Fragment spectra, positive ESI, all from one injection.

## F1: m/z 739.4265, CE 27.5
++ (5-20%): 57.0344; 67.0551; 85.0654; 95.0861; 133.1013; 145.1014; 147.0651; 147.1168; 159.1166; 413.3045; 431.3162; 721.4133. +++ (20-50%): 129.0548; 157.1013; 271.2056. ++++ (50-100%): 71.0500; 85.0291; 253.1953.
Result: Tentatively CC1OC(OC2C(OC3CCC4(C)C(=CCC5C4CCC4(C)C5CC5OC6(CCC(CO)CO6)C(C)C54)C3)OC(CO)C(O)C2O)C(O)C(O)C1O or a related isomer (C39H62O13, [M+H]+). Estimated probability 0.52.
Assigned peaks: m/z 57.0344 C3H5O+; m/z 67.0551 C5H7+; m/z 71.0500 C4H7O+; m/z 85.0291 C4H5O2+; m/z 85.0654 C5H9O+; m/z 95.0861 C7H11+; m/z 129.0548 C6H9O3+; m/z 133.1013 C10H13+; m/z 145.1014 C11H13+; m/z 147.0651 C6H11O4+; m/z 147.1168 C11H15+; m/z 157.1013 C12H13+; m/z 159.1166 C12H15+; m/z 253.1953 C19H25+; m/z 271.2056 C19H27O+; m/z 431.3162 C27H43O4+

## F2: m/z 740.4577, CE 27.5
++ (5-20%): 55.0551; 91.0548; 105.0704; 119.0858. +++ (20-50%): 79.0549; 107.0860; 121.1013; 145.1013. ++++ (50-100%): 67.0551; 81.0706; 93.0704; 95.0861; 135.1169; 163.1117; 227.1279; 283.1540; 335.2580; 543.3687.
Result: Tentative composition C39H66NO12+. Estimated probability 0.64.
Assigned peaks: m/z 55.0551 C4H7+; m/z 67.0551 C5H7+; m/z 79.0549 C6H7+; m/z 81.0706 C6H9+; m/z 91.0548 C7H7+; m/z 93.0704 C7H9+; m/z 95.0861 C7H11+; m/z 105.0704 C8H9+; m/z 107.0860 C8H11+; m/z 119.0858 C9H11+; m/z 121.1013 C9H13+; m/z 135.1169 C10H15+; m/z 145.1013 C11H13+; m/z 163.1117 C11H15O+; m/z 227.1279 C12H19O4+; m/z 283.1540 C15H23O5+; m/z 335.2580 C21H35O3+; m/z 543.3687 C33H51O6+ (C6H15NO6 lost)

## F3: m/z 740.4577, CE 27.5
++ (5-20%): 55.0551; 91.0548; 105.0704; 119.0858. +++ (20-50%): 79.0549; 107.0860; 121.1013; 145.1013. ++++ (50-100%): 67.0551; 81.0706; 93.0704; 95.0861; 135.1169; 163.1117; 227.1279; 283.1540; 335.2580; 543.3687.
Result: Tentative composition C39H66NO12+. Estimated probability 0.64.
Assigned peaks: m/z 55.0551 C4H7+; m/z 67.0551 C5H7+; m/z 79.0549 C6H7+; m/z 81.0706 C6H9+; m/z 91.0548 C7H7+; m/z 93.0704 C7H9+; m/z 95.0861 C7H11+; m/z 105.0704 C8H9+; m/z 107.0860 C8H11+; m/z 119.0858 C9H11+; m/z 121.1013 C9H13+; m/z 135.1169 C10H15+; m/z 145.1013 C11H13+; m/z 163.1117 C11H15O+; m/z 227.1279 C12H19O4+; m/z 283.1540 C15H23O5+; m/z 335.2580 C21H35O3+; m/z 543.3687 C33H51O6+ (C6H15NO6 lost)

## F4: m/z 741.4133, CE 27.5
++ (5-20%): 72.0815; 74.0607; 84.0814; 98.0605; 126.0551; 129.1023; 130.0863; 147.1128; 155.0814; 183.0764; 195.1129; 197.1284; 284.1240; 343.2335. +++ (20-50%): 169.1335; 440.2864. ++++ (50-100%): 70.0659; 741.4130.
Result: By mass alone: 169.1335 C9H17N2O+, 155.0814 C7H11N2O2+, 147.1128 C6H15N2O2+, 130.0863 C6H12NO2+, 129.1023 C6H13N2O+, 126.0551 C6H8NO2+, 98.0605 C5H8NO+, 84.0814 C5H10N+.

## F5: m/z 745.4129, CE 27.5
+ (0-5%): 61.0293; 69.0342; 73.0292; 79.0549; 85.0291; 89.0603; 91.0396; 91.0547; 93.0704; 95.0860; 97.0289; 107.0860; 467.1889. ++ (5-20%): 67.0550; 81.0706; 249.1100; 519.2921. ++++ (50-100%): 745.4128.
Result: Likely formula C39H62O12 ([M+Na]+, ion C39H62NaO12+). Estimated probability 0.77.
Assigned peaks: m/z 61.0293 C2H5O2+; m/z 67.0550 C5H7+; m/z 69.0342 C4H5O+; m/z 73.0292 C3H5O2+; m/z 79.0549 C6H7+; m/z 81.0706 C6H9+; m/z 85.0291 C4H5O2+; m/z 89.0603 C4H9O2+; m/z 91.0396 C3H7O3+; m/z 91.0547 C7H7+; m/z 93.0704 C7H9+; m/z 95.0860 C7H11+; m/z 97.0289 C5H5O2+; m/z 107.0860 C8H11+; m/z 249.1100 C12H18NaO4+; m/z 467.1889 C21H32NaO10+; m/z 745.4128 precursor

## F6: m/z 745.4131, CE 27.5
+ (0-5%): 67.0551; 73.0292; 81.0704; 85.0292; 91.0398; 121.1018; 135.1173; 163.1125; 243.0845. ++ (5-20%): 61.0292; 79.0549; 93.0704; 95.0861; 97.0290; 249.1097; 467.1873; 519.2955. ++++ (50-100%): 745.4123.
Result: Likely formula C39H62O12 ([M+Na]+, ion C39H62NaO12+). Estimated probability 0.77.
Assigned peaks: m/z 61.0292 C2H5O2+; m/z 67.0551 C5H7+; m/z 73.0292 C3H5O2+; m/z 79.0549 C6H7+; m/z 81.0704 C6H9+; m/z 85.0292 C4H5O2+; m/z 91.0398 C3H7O3+; m/z 93.0704 C7H9+; m/z 95.0861 C7H11+; m/z 97.0290 C5H5O2+; m/z 121.1018 C9H13+; m/z 135.1173 C10H15+; m/z 163.1125 C11H15O+; m/z 243.0845 C9H16NaO6+; m/z 249.1097 C12H18NaO4+; m/z 745.4123 precursor

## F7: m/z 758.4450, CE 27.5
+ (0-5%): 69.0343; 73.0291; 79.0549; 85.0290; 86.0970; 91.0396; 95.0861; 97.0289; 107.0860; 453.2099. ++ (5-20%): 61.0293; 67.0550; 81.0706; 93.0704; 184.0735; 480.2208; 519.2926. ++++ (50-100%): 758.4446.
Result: By mass alone: 107.0860 C8H11+, 97.0289 C5H5O2+, 95.0861 C7H11+, 93.0704 C7H9+, 91.0396 C3H7O3+, 86.0970 C5H12N+, 85.0290 C4H5O2+, 81.0706 C6H9+, 79.0549 C6H7+.

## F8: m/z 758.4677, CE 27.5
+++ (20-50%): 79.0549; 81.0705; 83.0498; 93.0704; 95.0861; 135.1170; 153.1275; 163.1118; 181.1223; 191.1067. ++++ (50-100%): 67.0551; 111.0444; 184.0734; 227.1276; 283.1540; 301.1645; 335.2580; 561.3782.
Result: By mass alone: 163.1118 C11H15O+, 153.1275 C10H17O+, 135.1170 C10H15+, 111.0444 C6H7O2+, 95.0861 C7H11+, 93.0704 C7H9+, 83.0498 C5H7O+, 81.0705 C6H9+, 79.0549 C6H7+.

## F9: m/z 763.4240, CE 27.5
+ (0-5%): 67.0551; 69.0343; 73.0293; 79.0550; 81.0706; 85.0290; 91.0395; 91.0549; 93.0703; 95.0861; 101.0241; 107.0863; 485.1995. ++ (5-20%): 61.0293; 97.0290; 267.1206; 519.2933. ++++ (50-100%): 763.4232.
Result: By mass alone: 107.0863 C8H11+, 101.0241 C4H5O3+, 97.0290 C5H5O2+, 95.0861 C7H11+, 93.0703 C7H9+, 91.0549 C7H7+, 91.0395 C3H7O3+, 85.0290 C4H5O2+, 81.0706 C6H9+.

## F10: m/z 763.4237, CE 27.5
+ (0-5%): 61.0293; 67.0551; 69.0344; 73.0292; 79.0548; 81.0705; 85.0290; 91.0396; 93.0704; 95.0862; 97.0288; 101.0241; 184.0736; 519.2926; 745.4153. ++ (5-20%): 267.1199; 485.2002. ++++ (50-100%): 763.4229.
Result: Precursor loses H2O to 745.4153. By mass alone: 101.0241 C4H5O3+, 97.0288 C5H5O2+, 95.0862 C7H11+, 93.0704 C7H9+, 91.0396 C3H7O3+, 85.0290 C4H5O2+, 81.0705 C6H9+, 79.0548 C6H7+.

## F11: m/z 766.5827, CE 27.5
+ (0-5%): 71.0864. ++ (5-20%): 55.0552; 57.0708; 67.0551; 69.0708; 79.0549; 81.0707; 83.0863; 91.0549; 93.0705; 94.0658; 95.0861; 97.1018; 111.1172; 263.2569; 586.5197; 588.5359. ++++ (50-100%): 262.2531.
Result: Likely the lipid HexCer 38:4;O3 (C44H79NO9, [M+H]+). Estimated probability 0.89.
Assigned peaks: m/z 55.0552 C4H7+; m/z 57.0708 C4H9+; m/z 67.0551 C5H7+; m/z 69.0708 C5H9+; m/z 71.0864 C5H11+; m/z 79.0549 C6H7+; m/z 81.0707 C6H9+; m/z 83.0863 C6H11+; m/z 91.0549 C7H7+; m/z 93.0705 C7H9+; m/z 94.0658 C6H8N+; m/z 95.0861 C7H11+; m/z 97.1018 C7H13+; m/z 111.1172 C8H15+; m/z 262.2531 C18H32N+; m/z 586.5197 C38H68NO3+ (C6H12O6 lost); m/z 588.5359 C38H70NO3+ (C6H10O6 lost)

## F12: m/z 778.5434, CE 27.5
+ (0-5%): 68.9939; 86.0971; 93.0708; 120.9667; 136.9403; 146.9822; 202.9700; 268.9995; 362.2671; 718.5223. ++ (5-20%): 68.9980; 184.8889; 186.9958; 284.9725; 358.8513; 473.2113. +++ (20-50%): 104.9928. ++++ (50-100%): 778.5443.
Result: Precursor loses C2H4O2 to 718.5223. By mass alone: 86.0971 C5H12N+.

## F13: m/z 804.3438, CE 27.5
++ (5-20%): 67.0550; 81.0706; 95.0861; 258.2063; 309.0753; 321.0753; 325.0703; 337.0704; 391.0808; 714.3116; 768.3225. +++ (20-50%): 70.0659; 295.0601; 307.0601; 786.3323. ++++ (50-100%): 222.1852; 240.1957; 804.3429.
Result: Precursor loses 2 H2O to 768.3225. By mass alone: 95.0861 C7H11+.

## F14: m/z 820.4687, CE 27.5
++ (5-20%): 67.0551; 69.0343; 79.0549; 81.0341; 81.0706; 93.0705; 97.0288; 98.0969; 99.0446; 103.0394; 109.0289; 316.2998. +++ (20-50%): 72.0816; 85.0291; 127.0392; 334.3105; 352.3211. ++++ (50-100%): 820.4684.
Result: Tentative composition C40H70NO16+. Estimated probability 0.61.
Assigned peaks: m/z 67.0551 C5H7+; m/z 69.0343 C4H5O+; m/z 72.0816 C4H10N+; m/z 79.0549 C6H7+; m/z 81.0341 C5H5O+; m/z 81.0706 C6H9+; m/z 85.0291 C4H5O2+; m/z 93.0705 C7H9+; m/z 97.0288 C5H5O2+; m/z 98.0969 C6H12N+; m/z 99.0446 C5H7O2+; m/z 103.0394 C4H7O3+; m/z 109.0289 C6H5O2+; m/z 127.0392 C6H7O3+; m/z 316.2998 C22H38N+; m/z 334.3105 C22H40NO+; m/z 352.3211 C22H42NO2+; m/z 820.4684 precursor

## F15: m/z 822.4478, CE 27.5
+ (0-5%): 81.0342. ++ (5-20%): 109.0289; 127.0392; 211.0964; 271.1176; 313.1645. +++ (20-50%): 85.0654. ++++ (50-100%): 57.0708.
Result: Likely formula C39H64O17 ([M+NH4]+, ion C39H68NO17+). Estimated probability 0.71.
Assigned peaks: m/z 57.0708 C4H9+; m/z 81.0342 C5H5O+; m/z 85.0654 C5H9O+; m/z 109.0289 C6H5O2+; m/z 127.0392 C6H7O3+; m/z 211.0964 C11H15O4+; m/z 271.1176 C13H19O6+; m/z 313.1645 C16H25O6+

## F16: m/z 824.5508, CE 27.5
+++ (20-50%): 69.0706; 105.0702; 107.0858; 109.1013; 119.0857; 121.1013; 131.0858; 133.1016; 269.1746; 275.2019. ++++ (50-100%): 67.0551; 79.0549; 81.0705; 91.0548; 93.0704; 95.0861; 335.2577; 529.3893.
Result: By mass alone: 133.1016 C10H13+, 131.0858 C10H11+, 121.1013 C9H13+, 119.0857 C9H11+, 109.1013 C8H13+, 107.0858 C8H11+, 105.0702 C8H9+, 95.0861 C7H11+, 93.0704 C7H9+, 91.0548 C7H7+, 81.0705 C6H9+, 79.0549 C6H7+.

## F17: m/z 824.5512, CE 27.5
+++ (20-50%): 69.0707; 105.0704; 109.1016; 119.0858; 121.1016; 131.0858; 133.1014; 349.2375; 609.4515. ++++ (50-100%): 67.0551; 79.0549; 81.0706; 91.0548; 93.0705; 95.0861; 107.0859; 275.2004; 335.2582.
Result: By mass alone: 133.1014 C10H13+, 131.0858 C10H11+, 121.1016 C9H13+, 119.0858 C9H11+, 109.1016 C8H13+, 107.0859 C8H11+, 105.0704 C8H9+, 95.0861 C7H11+, 93.0705 C7H9+, 91.0548 C7H7+, 79.0549 C6H7+.

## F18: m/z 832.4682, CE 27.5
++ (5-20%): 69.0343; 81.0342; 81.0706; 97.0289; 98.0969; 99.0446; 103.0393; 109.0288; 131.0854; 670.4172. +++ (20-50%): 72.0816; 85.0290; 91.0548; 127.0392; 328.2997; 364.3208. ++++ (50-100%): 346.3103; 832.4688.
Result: Precursor loses C6H10O5 to 670.4172. By mass alone: 131.0854 C10H11+, 127.0392 C6H7O3+, 109.0288 C6H5O2+, 103.0393 C4H7O3+, 99.0446 C5H7O2+, 98.0969 C6H12N+, 97.0289 C5H5O2+, 91.0548 C7H7+, 85.0290 C4H5O2+, 81.0342 C5H5O+.

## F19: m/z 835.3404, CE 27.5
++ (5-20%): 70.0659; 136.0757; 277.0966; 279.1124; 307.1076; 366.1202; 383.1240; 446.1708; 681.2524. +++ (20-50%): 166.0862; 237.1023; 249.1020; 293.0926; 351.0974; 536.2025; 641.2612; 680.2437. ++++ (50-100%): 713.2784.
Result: Likely formula C42H50N4O14 ([M+H]+, ion C42H51N4O14+). Estimated probability 0.81.
Assigned peaks: m/z 70.0659 C4H8N+; m/z 136.0757 C8H10NO+; m/z 166.0862 C9H12NO2+; m/z 237.1023 C15H13N2O+; m/z 249.1020 C16H13N2O+; m/z 293.0926 C17H13N2O3+; m/z 307.1076 C18H15N2O3+; m/z 351.0974 C19H15N2O5+; m/z 366.1202 C17H20NO8+; m/z 383.1240 C20H19N2O6+; m/z 446.1708 C25H24N3O5+; m/z 536.2025 C28H30N3O8+; m/z 681.2524 C34H39N3O12+•; m/z 713.2784 C35H43N3O13+•

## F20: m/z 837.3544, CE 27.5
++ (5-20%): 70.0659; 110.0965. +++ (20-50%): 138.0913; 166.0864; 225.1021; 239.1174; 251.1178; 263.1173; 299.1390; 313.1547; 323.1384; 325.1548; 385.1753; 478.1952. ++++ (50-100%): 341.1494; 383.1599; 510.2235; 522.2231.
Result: By mass alone: 138.0913 C8H12NO+, 110.0965 C7H12N+.

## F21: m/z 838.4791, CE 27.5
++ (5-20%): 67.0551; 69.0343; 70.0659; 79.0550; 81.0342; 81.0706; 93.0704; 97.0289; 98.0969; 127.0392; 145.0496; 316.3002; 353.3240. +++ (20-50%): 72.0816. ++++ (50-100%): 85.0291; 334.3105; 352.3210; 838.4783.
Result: Tentative composition C40H72NO17+. Estimated probability 0.57.
Assigned peaks: m/z 67.0551 C5H7+; m/z 69.0343 C4H5O+; m/z 79.0550 C6H7+; m/z 81.0342 C5H5O+; m/z 81.0706 C6H9+; m/z 85.0291 C4H5O2+; m/z 93.0704 C7H9+; m/z 97.0289 C5H5O2+; m/z 127.0392 C6H7O3+; m/z 145.0496 C6H9O4+; m/z 316.3002 C22H38N+; m/z 334.3105 C22H40NO+; m/z 352.3210 C22H42NO2+; m/z 838.4783 precursor

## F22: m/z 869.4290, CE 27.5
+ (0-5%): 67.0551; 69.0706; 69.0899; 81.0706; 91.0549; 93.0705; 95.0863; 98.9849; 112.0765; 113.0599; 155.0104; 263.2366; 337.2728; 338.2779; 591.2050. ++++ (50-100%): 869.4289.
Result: By mass alone: 113.0599 C6H9O2+, 112.0765 C6H10NO+, 95.0863 C7H11+, 93.0705 C7H9+, 91.0549 C7H7+.

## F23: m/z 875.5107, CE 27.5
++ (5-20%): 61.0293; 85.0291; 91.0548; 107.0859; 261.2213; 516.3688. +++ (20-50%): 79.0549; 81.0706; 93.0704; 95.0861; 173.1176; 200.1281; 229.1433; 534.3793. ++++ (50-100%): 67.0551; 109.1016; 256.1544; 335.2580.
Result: By mass alone: 173.1176 C9H17O3+, 109.1016 C8H13+, 107.0859 C8H11+, 95.0861 C7H11+, 93.0704 C7H9+, 91.0548 C7H7+, 85.0291 C4H5O2+, 81.0706 C6H9+, 79.0549 C6H7+.

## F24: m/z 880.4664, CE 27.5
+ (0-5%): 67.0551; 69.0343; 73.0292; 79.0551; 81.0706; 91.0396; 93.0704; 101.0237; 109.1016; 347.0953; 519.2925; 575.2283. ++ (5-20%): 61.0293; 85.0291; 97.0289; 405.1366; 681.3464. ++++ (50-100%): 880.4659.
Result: By mass alone: 109.1016 C8H13+, 101.0237 C4H5O3+, 97.0289 C5H5O2+, 93.0704 C7H9+, 91.0396 C3H7O3+, 85.0291 C4H5O2+.

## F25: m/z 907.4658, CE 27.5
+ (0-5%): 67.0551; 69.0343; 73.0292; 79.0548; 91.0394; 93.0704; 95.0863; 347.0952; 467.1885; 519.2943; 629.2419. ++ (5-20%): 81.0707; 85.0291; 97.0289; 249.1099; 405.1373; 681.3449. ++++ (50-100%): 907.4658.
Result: Likely formula C45H72O17 ([M+Na]+, ion C45H72NaO17+). Estimated probability 0.85.
Assigned peaks: m/z 67.0551 C5H7+; m/z 69.0343 C4H5O+; m/z 73.0292 C3H5O2+; m/z 79.0548 C6H7+; m/z 81.0707 C6H9+; m/z 85.0291 C4H5O2+; m/z 91.0394 C3H7O3+; m/z 93.0704 C7H9+; m/z 95.0863 C7H11+; m/z 97.0289 C5H5O2+; m/z 249.1099 C12H18NaO4+; m/z 347.0952 C12H20NaO10+; m/z 405.1373 C15H26NaO11+; m/z 467.1885 C21H32NaO10+; m/z 519.2943 C27H44NaO8+; m/z 629.2419 C27H42NaO15+; m/z 907.4658 precursor
